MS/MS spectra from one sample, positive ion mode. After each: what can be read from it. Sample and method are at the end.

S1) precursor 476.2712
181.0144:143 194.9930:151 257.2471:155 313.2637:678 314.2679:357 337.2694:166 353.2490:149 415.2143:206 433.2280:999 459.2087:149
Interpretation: Tentative composition C21H44NNaO7P+. A better scan would help confirm this. RT 6.7 min.

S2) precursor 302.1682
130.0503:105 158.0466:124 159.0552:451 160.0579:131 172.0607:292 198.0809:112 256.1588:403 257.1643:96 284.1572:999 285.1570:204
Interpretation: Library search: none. No formula scored well. Mass differences fit H2O to 284.1572. RT 4.6 min.

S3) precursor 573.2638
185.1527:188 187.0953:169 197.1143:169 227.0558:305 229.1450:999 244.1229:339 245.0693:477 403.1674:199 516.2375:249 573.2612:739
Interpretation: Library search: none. No formula scored well. RT 3.3 min.

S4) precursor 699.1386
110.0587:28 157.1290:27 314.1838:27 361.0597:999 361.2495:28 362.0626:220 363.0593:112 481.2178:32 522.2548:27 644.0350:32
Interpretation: Tentative composition C29H31O20+. RT 6.5 min.
Peak formulas, by exact mass: m/z 361.0597 C10H17O14+

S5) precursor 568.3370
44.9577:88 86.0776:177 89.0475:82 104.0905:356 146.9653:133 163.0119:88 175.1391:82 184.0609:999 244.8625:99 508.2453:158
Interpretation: A weak lead: LPC 22:6, C30H50NO7P, [M+H]+. A better scan would help confirm this. RT 6.5 min.

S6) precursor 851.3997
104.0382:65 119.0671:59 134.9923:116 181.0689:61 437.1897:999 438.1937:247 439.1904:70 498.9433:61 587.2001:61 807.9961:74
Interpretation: Tentative composition C48H60NaO12+. A better scan would help confirm this. RT 6.1 min.
Possible structures for C24H30O6 [2M+Na]+ (probability): Eplerenone, COC(=O)C1CC2=CC(=O)CCC2(C)C23OC2CC2(C)C(CCC24CCC(=O)O4)C13: 0.30; not listed: 0.70
Peak formulas, by exact mass: m/z 134.9923 C3H3O6+; m/z 587.2001 C35H32NaO7+

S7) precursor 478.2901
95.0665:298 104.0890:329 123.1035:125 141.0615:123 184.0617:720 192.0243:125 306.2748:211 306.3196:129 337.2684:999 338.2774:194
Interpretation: Tentative composition C23H45NO7P+. A better scan would help confirm this. RT 6.5 min.

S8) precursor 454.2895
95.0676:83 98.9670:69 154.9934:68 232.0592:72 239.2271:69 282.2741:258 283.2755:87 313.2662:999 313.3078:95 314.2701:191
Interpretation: Composition C21H45NO7P+; not identified further. Class: Glycerophospholipids. A better scan would help confirm this. RT 6.7 min.
Peak formulas, by exact mass: m/z 313.3078 C20H41O2+

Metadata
Source: Homo sapiens
Mass spectrometer: maXis
Sample metadata: material: sputum; method: C18 reversed-phase, positive ESI, maXis qTOF
Dataset: Cross Sectional CF Sputum Samples
Tags: cystic fibrosis, sputum
